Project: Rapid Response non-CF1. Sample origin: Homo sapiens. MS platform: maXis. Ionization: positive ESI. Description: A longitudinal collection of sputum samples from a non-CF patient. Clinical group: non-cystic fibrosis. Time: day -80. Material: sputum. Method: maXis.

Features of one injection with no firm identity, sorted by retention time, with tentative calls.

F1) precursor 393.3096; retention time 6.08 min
81.065;61  116.076;97  120.932;68  126.051;283  136.071;58  149.021;105  151.128;61  151.933;54  168.099;55 [C7H15NNaO2+]  178.121;54 [C9H17NNaO+]  201.157;62  211.083;59  211.204;59  253.912;61  267.273;54  268.263;999 [C17H34NO+]  269.269;193  269.309;55  289.186;79  290.246;373  291.254;75  295.163;63  323.235;55  335.303;801 [C19H40N2NaO+ (loss of C2H2O2)]  336.306;123  337.002;55  383.300;57  393.310;207 [C21H42N2NaO3+ precursor]
Annotation: Ion formula probably C21H42N2NaO3+. (p = 0.51).
Possible structures for C21H42N2O3 [M+Na]+ (probability): 0.47 Myristamidopropyl betaine, CCCCCCCCCCCCCC(=O)NCCC[N+](C)(C)CC(=O)[O-] | 0.53 something else

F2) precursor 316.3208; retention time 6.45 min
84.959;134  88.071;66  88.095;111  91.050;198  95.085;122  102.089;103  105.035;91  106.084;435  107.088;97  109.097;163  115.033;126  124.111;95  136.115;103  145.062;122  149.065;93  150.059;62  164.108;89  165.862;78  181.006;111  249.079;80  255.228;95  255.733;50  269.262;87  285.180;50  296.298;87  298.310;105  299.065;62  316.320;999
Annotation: Ion formula probably C19H42NO2+. The call may need more than this one scan. Much of the strong signal is not assigned to this ion.

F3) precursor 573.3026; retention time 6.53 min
85.076;45  98.982;139  104.106;49  109.031;58  110.102;37  123.114;41  141.069;37  147.113;38  155.008;176  184.074;37  188.779;41  258.255;36  261.039;57 [C13H9O6+]  261.079;41  262.076;49  273.250;42  313.273;999 [C19H37O3+]  313.333;47  314.278;288  314.338;42  327.134;39  335.076;77  336.108;45  341.965;37  393.225;37  483.243;39  484.256;40  558.320;37
Annotation: Probably LPI 16:0, C25H49O12P, as [M+H]+. This scan alone may not settle the call. (p = 0.80)

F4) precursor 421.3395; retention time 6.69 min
99.111;85  108.045;130 [C6H6NO+]  113.129;92  118.083;123  126.051;203  178.062;74  206.144;77  210.087;111  231.040;122  239.245;97  268.105;123  273.292;92  292.223;92 [C16H31NNaO2+]  295.204;99  296.296;472 [C19H38NO+]  297.299;264  298.303;85  318.277;538  319.281;270  331.211;122  359.298;85  361.234;92  363.337;999 [C23H43N2O+ (loss of H3NaO2)]  363.417;92  363.883;81  364.338;435  365.340;139  421.337;491 [C23H46N2NaO3+ precursor]
Annotation: C23H46N2NaO3+; most likely C23H46N2O3 as [M+Na]+. No structure assigned. This ion alone may not settle the call. (p = 0.79)

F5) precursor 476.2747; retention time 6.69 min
95.084;98 [C7H11+]  104.069;60  114.084;82  120.965;273  140.070;72 [C7H10NO2+]  146.003;74  154.967;65  164.016;111  194.969;66  195.007;144  213.161;61  251.034;64  251.157;61  307.136;69  308.287;87  313.273;936 [C19H37O3+]  314.278;107  316.045;103  335.255;81 [C19H36NaO3+]  353.261;87  374.959;60  415.223;85 [C19H37NaO6P+ (loss of C2H7NO)]  416.224;74  429.058;79  433.233;999 [C19H39NaO7P+ (loss of C2H5N)]  434.235;199  435.229;165  468.245;61
Annotation: A weak lead: LPE 16:0, C21H44NO7P, [M+Na]+. (p = 0.63)

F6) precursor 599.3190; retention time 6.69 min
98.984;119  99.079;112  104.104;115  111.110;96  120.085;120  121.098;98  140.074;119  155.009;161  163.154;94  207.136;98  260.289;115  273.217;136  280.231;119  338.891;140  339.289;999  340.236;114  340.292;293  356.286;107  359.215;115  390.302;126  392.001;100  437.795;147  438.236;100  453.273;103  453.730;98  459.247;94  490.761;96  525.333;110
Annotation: Ion formula probably C27H52O12P+. This scan alone may not settle the call.

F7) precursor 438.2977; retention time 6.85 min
48.915;57  55.086;60  84.078;77  85.100;74  98.092;72  98.982;76  118.937;67  124.013;57  136.017;57  137.139;59  140.066;64  140.086;73  150.061;62  155.006;67  156.012;67  161.099;54  173.016;58  239.116;51  240.276;60  257.822;69  266.284;999 [C18H36N+]  267.286;329  284.293;274 [C18H38NO+]  285.294;92  307.104;56  311.246;83  347.152;52  364.250;61
Annotation: A weak lead: LPE O-16:1, C21H44NO6P, [M+H]+. (p = 0.58)

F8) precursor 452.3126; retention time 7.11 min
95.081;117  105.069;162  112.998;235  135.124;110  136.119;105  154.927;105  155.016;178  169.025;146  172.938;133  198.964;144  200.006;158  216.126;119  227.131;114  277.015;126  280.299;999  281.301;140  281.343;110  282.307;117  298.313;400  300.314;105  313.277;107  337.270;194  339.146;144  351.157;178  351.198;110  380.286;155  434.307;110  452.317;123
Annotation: Ion formula probably C22H47NO6P+.

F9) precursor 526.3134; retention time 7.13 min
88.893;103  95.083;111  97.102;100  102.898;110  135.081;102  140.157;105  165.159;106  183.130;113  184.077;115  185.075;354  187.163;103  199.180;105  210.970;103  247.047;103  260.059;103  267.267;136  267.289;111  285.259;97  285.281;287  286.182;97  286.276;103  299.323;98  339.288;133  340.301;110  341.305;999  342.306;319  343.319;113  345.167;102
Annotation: A weak lead: LPS 18:0, C24H48NO9P, [M+H]+.

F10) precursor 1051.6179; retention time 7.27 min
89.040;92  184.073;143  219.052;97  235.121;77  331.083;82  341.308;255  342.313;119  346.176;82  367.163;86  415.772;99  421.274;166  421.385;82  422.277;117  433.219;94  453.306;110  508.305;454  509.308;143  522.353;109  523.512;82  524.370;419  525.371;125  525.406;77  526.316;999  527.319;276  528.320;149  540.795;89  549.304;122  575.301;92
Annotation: Ion formula probably C48H97N2O18P2+. This ion alone may not settle the call. Much of the strong signal is not assigned to this ion.

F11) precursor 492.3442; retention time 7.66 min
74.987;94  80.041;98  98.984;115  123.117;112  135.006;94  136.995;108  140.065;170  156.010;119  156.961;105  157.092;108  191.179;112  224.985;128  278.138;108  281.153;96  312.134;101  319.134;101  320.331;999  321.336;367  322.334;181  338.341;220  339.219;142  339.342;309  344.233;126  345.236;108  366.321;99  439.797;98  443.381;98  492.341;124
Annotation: Ion formula probably C25H51NO6P+. This scan alone may not settle the call.

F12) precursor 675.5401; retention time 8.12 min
87.040;79  97.940;65  177.111;70  184.073;999 [C5H15NO4P+]  186.077;126  313.196;68  313.273;65 [C19H37O3+]  322.273;60 [C20H36NO2+]  323.187;105  325.332;65  329.208;65  341.299;67  347.171;71 [C15H28N2O5P+]  348.287;88 [C22H38NO2+]  349.185;90  352.286;60  370.258;80  372.258;84  375.190;61  377.311;79  378.273;111  402.073;98  413.885;74  506.223;71  540.364;60  551.332;66  600.336;64  620.284;60
Annotation: C37H76N2O6P+; most likely C37H75N2O6P as [M+H]+. No structure assigned. (p = 0.75)

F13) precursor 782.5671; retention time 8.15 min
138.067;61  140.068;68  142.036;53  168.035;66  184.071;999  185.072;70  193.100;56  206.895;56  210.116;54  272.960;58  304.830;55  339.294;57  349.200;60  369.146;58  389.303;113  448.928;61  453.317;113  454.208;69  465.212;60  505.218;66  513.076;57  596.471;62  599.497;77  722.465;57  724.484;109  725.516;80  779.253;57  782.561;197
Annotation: Ion formula probably C44H81NO8P+.

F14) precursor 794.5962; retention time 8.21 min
146.975;197  149.916;131  164.007;163  169.072;119 [C8H11NO3+•]  170.048;163  184.072;999 [C9H12O4+•]  195.003;262  204.092;133  265.253;176 [C18H33O+]  339.285;432  340.302;114  341.299;110  341.381;129  370.190;129  442.248;127  505.233;119  538.445;110 [C32H60NO5+]  591.559;144  603.488;144  603.537;157 [C39H71O4+]  605.552;673 [C39H73O4+]  606.495;116  606.558;434 [C35H77NO4P+]  607.559;226  645.488;114  723.302;114  736.523;171  792.595;110
Annotation: Ion formula probably C42H85NO10P+. This scan alone may not settle the call. (p = 0.72)

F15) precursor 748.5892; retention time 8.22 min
86.094;48  95.081;45  105.108;49  121.098;47  135.112;45  149.131;51  179.988;59  180.036;45  184.072;999 [C5H15NO4P+]  185.074;137  186.071;68  187.144;50  204.089;48  251.135;48  302.015;53  313.273;51 [C19H37O3+]  361.272;90 [C23H37O3+]  414.282;48  417.241;47  453.273;47  489.234;53  508.368;57  561.491;46  577.554;80 [C38H73O3+]  604.538;55 [C35H75NO4P+]  605.545;114  606.553;70  746.595;48
Annotation: Probably PC 33:0, C41H82NO8P, as [M+H]+. (p = 0.75)
